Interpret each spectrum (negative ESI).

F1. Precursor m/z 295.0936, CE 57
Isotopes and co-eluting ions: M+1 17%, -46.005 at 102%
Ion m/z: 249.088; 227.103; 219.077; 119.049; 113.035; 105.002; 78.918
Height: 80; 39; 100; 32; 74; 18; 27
ann: C12H13N2O4- (CH2O2 lost); -; C11H11N2O3- (C2H4O3 lost); C8H7O-; C4H5N2O2-; -; -
What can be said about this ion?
Tentative composition C13H15N2O6-. (p = 0.84). Retention time: 84 s.

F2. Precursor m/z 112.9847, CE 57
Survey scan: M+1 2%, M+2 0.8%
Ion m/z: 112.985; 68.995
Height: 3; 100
ann: C2F3O2- (precursor); CF3- (CO2 lost)
Identity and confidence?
[M-H]- of C2HF3O2, probably Trifluoroacetic acid, O=C(O)C(F)(F)F. Class: Carboxylic acids and derivatives. A better scan would help confirm this. (p = 0.77). Retention time: 86 s.
Ranked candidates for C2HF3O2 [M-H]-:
- Trifluoroacetic acid, O=C(O)C(F)(F)F 0.77
- other 0.23

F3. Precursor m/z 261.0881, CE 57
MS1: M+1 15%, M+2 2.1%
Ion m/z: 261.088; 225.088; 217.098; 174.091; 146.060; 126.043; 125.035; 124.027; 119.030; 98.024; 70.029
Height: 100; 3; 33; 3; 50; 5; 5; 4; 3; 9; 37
ann: C13H13N2O4- (precursor); -; C12H13N2O2- (CO2 lost); C11H12NO- (C2HNO3 lost); C9H8NO-; -; C5H5N2O2-; -; -; C4H4NO2-; C3H4NO-
Identity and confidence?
[M-H]- of C13H14N2O4; a weak lead is O=C(O)CC1NC(=O)C(Cc2ccccc2)NC1=O or something close to it. Class: Carboxylic acids and derivatives. (p = 0.67). Retention time: 86 s.
Ranked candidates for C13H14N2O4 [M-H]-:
- O=C(O)CC1NC(=O)C(Cc2ccccc2)NC1=O 0.67
- 6-amino-3-benzyl-1,4-oxazocane-2,5,8-trione, NC1CC(=O)OC(=O)C(Cc2ccccc2)NC1=O 0.05
- other 0.28

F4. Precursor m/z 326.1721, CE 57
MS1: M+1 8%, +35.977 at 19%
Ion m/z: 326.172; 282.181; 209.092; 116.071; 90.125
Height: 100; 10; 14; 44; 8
ann: C15H24N3O5- (precursor); C14H24N3O3- (CO2 lost); C10H13N2O3-; C5H10NO2-; -
Annotation?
The ion is C15H24N3O5-. A better scan would help confirm this. (p = 0.96). Retention time: 86 s.

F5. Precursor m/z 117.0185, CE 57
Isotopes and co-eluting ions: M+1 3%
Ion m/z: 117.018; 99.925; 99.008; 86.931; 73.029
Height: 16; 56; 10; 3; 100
ann: C4H5O4- (precursor); -; C4H3O3- (H2O lost); -; C3H5O2- (CO2 lost)
What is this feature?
[M-H]- of C4H6O4, probably Succinic acid, O=C(O)CCC(=O)O. (p = 0.75). Retention time: 87 s.
Ranked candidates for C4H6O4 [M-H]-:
- Succinic acid, O=C(O)CCC(=O)O 0.75
- other 0.25

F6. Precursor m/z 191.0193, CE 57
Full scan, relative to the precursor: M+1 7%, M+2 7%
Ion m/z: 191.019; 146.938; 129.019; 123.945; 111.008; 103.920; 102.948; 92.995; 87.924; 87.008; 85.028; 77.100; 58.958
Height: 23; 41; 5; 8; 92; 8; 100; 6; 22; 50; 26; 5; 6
ann: C6H7O7- (precursor); -; C5H5O4- (CH2O3 lost); -; C5H3O3- (CH4O4 lost); -; -; -; -; C3H3O3-; C4H5O2-; -; -
What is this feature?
Best structure, with high confidence: Citric acid, O=C(O)CC(O)(CC(=O)O)C(=O)O (C6H8O7, [M-H]-). Class: Carboxylic acids and derivatives. (p = 0.93). Retention time: 87 s.
Ranked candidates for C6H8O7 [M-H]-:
- Citric acid, O=C(O)CC(O)(CC(=O)O)C(=O)O 0.93
- other 0.07

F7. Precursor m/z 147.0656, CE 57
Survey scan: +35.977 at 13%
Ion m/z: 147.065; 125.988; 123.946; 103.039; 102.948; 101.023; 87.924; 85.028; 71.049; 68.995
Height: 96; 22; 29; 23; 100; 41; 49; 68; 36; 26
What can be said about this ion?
The ion is C6H11O4-. A better scan would help confirm this. Retention time: 87 s.

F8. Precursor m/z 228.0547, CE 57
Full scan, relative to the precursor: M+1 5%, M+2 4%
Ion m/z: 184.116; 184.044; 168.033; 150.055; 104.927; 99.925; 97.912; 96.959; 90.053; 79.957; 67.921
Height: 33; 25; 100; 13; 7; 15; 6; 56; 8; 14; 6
ann: -; -; C4H10NO4S- (C2H4O2 lost); -; -; -; -; HO4S-; -; -; -
Best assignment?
C6H14NO6S-; most likely C4H11NO4S as [M+CH3COO]-. No structure assigned. Class: Organic sulfuric acids and derivatives. (p = 0.72). Retention time: 87 s.
Ranked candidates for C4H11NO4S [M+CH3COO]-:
- [2-(dimethylamino)ethoxy]sulfonic acid, CN(C)CCOS(=O)(=O)O 0.10
- (2-amino-2-methylpropyl) hydrogen sulfate, CC(C)(N)COS(=O)(=O)O 0.04
- 2-(ethylamino)ethyl hydrogen sulfate, CCNCCOS(=O)(=O)O 0.03
- other 0.83

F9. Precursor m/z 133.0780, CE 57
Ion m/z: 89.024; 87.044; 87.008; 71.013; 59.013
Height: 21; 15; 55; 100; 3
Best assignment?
Unknown. The spectrum may be mixed. Retention time: 88 s.

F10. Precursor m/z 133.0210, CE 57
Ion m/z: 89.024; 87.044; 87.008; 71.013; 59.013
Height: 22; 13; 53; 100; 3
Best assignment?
No annotation. The spectrum may be mixed. Retention time: 88 s.

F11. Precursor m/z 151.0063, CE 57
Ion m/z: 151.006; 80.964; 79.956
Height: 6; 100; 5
ann: C4H7O4S- (precursor); HO3S- (C4H6O lost); -
What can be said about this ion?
[M-H]- of C4H8O4S, probably 3-oxobutane-1-sulfonic acid, CC(=O)CCS(=O)(=O)O. Class: Organic sulfonic acids and derivatives. (p = 0.71). Retention time: 88 s.
Ranked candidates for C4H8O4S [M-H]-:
- 3-oxobutane-1-sulfonic acid, CC(=O)CCS(=O)(=O)O 0.71
- other 0.29

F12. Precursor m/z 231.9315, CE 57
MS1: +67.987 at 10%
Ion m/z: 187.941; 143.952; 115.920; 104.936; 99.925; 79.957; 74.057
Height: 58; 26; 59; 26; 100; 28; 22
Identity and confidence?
Likely inorganic or metal-containing ion. (p = 0.80). Retention time: 89 s.

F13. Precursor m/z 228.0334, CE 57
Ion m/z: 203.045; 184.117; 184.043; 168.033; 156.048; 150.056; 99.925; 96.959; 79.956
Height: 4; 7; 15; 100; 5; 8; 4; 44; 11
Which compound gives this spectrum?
The ion is C9H10NO4S-. A better scan would help confirm this. The spectrum may be mixed. Retention time: 90 s.

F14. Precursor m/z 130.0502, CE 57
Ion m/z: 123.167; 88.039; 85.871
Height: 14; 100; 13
ann: -; C3H6NO2- (C2H2O lost); -
Annotation?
C5H8NO3-; most likely C5H9NO3 as [M-H]-. No structure assigned. (p = 0.84) The spectrum may be mixed. Retention time: 90 s.
Ranked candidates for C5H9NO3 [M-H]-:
- N-acetylalanine, CC(=O)NC(C)C(=O)O 0.41
- 2-(1-hydroxyethenylamino)propanoic acid, C=C(O)NC(C)C(=O)O 0.15
- N-Acetyl-beta-alanine, CC(=O)NCCC(=O)O 0.09
- other 0.35

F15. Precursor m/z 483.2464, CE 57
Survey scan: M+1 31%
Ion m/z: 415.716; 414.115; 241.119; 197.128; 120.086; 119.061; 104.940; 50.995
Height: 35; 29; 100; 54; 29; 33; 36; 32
ann: -; -; -; C10H17N2O2-; -; C7H7N2-; -; -
What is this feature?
Tentative composition C22H35N4O8-. A better scan would help confirm this. (p = 0.86). Retention time: 90 s.

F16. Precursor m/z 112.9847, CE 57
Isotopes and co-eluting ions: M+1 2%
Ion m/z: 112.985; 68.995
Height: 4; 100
ann: C2F3O2- (precursor); CF3- (CO2 lost)
What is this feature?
[M-H]- of C2HF3O2, probably Trifluoroacetic acid, O=C(O)C(F)(F)F. Class: Carboxylic acids and derivatives. A better scan would help confirm this. (p = 0.77). Retention time: 90 s.
Ranked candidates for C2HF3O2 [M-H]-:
- Trifluoroacetic acid, O=C(O)C(F)(F)F 0.77
- other 0.23

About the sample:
MS platform: Thermo Q Exactive HF hybrid Orbitrap
Run type: medium control
Dose: 20 µM
Medium: Brain Heart Infusion
Treatment: Sumatriptansuccinate
Material: bacterial growth medium
Sample: sample source: bacterial growth media
Data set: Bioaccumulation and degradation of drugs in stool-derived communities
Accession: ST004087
